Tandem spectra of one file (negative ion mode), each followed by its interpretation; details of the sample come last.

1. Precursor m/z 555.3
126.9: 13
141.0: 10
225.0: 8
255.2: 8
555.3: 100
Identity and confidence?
Best ion formula, uncertain: C25H47O11S-. A better scan would help confirm this. Elutes at 422 s.

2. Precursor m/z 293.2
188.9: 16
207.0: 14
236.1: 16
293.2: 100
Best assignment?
Composition C14H29O4S-; not identified further. A better scan would help confirm this. Elutes at 432 s.

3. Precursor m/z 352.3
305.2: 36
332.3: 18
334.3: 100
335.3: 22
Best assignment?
Composition C22H42NO2-; not identified further. A better scan would help confirm this. Elutes at 525 s.

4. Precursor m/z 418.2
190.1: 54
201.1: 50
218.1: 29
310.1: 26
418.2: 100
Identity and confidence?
Likely formula C22H25N7O2 ([M-H]-, ion C22H24N7O2-). A better scan would help confirm this. Confidence 0.71. Elutes at 322 s.
Structure candidates for C22H25N7O2 [M-H]-, most likely first: 28% Cn1cc(-c2[nH]c3cc(NC(=O)C(N)C4CCCCC4)cc4c3c2C=NNC4=O)cn1; 72% something else

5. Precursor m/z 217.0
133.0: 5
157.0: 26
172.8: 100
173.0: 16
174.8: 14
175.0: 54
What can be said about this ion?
Reads as inorganic or metal-containing ion. A better scan would help confirm this. Confidence 0.78. Elutes at 42 s.

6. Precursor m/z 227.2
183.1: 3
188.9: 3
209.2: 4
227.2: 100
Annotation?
Composition C14H27O2-; not identified further. A better scan would help confirm this. Elutes at 478 s.

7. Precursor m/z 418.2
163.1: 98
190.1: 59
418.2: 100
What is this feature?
Likely formula C22H25N7O2 ([M-H]-, ion C22H24N7O2-). A better scan would help confirm this. Confidence 0.71. Elutes at 319 s.
Structure candidates for C22H25N7O2 [M-H]-, most likely first: 28% Cn1cc(-c2[nH]c3cc(NC(=O)C(N)C4CCCCC4)cc4c3c2C=NNC4=O)cn1; 72% something else

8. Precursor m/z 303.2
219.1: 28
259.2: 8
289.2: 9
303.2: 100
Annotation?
Composition C20H31O2-; not identified further. A better scan would help confirm this. Elutes at 505 s.

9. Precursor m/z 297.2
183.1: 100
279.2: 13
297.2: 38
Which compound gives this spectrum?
Likely the lipid FA 18:1;O (C18H34O3, [M-H]-). A better scan would help confirm this. Confidence 0.79. Elutes at 419 s.

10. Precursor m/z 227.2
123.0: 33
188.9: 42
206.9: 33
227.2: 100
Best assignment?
Best ion formula, uncertain: C14H27O2-. A better scan would help confirm this. Elutes at 473 s.

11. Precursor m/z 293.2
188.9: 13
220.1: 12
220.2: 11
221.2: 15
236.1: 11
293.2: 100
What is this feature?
Composition C14H29O4S-; not identified further. A better scan would help confirm this. Elutes at 433 s.

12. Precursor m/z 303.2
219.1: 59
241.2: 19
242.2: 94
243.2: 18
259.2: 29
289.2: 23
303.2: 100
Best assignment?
Composition C20H31O2-; not identified further. A better scan would help confirm this. Elutes at 509 s.

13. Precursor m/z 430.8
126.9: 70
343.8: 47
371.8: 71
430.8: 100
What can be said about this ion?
Reads as inorganic or metal-containing ion. A better scan would help confirm this. Confidence 0.78. Elutes at 299 s.

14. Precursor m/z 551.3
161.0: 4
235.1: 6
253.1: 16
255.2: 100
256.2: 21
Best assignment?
Likely formula C25H48O9 ([M+CH3COO]-, ion C27H51O11-). Another ion of the same compound would help confirm this. Confidence 0.73. Elutes at 481 s.

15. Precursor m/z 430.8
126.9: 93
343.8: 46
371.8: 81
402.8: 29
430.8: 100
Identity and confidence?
Reads as inorganic or metal-containing ion. A better scan would help confirm this. Confidence 0.78. Elutes at 298 s.

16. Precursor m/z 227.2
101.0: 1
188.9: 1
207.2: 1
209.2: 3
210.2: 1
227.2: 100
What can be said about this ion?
Composition C14H27O2-; not identified further. A better scan would help confirm this. Elutes at 482 s.

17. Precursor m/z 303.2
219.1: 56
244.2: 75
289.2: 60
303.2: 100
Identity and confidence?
Composition C20H31O2-; not identified further. A better scan would help confirm this. Elutes at 504 s.

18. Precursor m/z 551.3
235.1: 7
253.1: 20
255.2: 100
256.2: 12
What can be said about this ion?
A weak lead: MGMG 16:0, C25H48O9, [M+CH3COO]-. Another ion of the same compound would help confirm this. Confidence 0.61. Elutes at 478 s.

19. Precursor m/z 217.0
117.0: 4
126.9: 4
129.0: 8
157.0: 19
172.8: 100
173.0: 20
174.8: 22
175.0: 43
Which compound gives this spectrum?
Reads as inorganic or metal-containing ion. A better scan would help confirm this. Confidence 0.78. Elutes at 41 s.

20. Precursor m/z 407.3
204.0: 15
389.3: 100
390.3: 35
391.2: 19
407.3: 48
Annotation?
Best ion formula, uncertain: C20H39O8-. A better scan would help confirm this. Confidence 0.79. Elutes at 524 s.

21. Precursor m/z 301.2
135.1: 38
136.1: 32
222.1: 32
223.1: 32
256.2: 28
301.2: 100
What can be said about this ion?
Composition C20H29O2-; not identified further. A better scan would help confirm this. Elutes at 482 s.

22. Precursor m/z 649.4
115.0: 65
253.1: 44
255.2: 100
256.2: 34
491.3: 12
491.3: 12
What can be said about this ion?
Composition C32H57O13-; not identified further. A better scan would help confirm this. Elutes at 515 s.

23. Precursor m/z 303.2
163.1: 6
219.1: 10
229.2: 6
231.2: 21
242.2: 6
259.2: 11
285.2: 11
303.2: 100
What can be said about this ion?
Composition C20H31O2-; not identified further. A better scan would help confirm this. Elutes at 507 s.

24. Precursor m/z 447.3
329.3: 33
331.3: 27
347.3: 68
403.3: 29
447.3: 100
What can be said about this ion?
Best ion formula, uncertain: C26H39O6-. A better scan would help confirm this. Elutes at 480 s.

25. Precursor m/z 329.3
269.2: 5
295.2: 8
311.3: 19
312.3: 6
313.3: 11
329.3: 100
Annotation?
Best ion formula, uncertain: C20H41OS-. A better scan would help confirm this. Confidence 0.78. Elutes at 514 s.

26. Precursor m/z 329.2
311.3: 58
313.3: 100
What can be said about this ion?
Best ion formula, uncertain: C22H33O2-. A better scan would help confirm this. The spectrum may be mixed. Elutes at 521 s.

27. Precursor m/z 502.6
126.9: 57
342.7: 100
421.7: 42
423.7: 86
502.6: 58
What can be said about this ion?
Reads as inorganic or metal-containing ion. A better scan would help confirm this. Confidence 0.78. Elutes at 314 s.

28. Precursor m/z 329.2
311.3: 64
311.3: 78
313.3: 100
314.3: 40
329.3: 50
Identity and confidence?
Best ion formula, uncertain: C22H33O2-. A better scan would help confirm this. The spectrum may be mixed. Elutes at 519 s.

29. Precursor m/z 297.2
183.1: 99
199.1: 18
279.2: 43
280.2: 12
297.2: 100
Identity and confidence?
Composition C18H33O3-; not identified further. A better scan would help confirm this. Confidence 0.96. Elutes at 420 s.
Structure candidates for C18H34O3 [M-H]-, most likely first: 23% FA 18:1+1O, CCCCCCCCC1OC1CCCCCCCC(=O)O; 6% 12-Oxooctadecanoic acid, CCCCCCC(=O)CCCCCCCCCCC(=O)O; 6% 10-Oxooctadecanoic acid, CCCCCCCCC(=O)CCCCCCCCC(=O)O; 3% 4-Oxooctadecanoic acid, CCCCCCCCCCCCCCC(=O)CCC(=O)O; 62% something else

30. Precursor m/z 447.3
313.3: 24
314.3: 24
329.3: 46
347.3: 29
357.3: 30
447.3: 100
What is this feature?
Best ion formula, uncertain: C26H39O6-. A better scan would help confirm this. Confidence 0.70. Elutes at 477 s.

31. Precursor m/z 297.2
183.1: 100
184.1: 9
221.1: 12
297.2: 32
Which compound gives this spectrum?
Likely the lipid FA 18:1;O (C18H34O3, [M-H]-). A better scan would help confirm this. Confidence 0.79. Elutes at 416 s.

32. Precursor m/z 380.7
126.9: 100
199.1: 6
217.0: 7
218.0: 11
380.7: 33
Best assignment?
Reads as inorganic or metal-containing ion. A better scan would help confirm this. Confidence 0.78. Elutes at 41 s.

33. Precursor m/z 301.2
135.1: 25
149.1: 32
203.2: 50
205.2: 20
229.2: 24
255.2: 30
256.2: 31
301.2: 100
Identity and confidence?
Composition C20H29O2-; not identified further. A better scan would help confirm this. Elutes at 480 s.

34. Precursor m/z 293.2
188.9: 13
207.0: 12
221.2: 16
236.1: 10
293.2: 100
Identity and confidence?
Composition C14H29O4S-; not identified further. A better scan would help confirm this. Elutes at 431 s.

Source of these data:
Sample origin: Asparagopsis taxiformis
Mass spectrometer: Bruker timsTOF
Sample metadata: sampling year: 2023; time: Summer; material: gametophyte thalli; site: Bat galim; sample source: sample; month: 6
Project: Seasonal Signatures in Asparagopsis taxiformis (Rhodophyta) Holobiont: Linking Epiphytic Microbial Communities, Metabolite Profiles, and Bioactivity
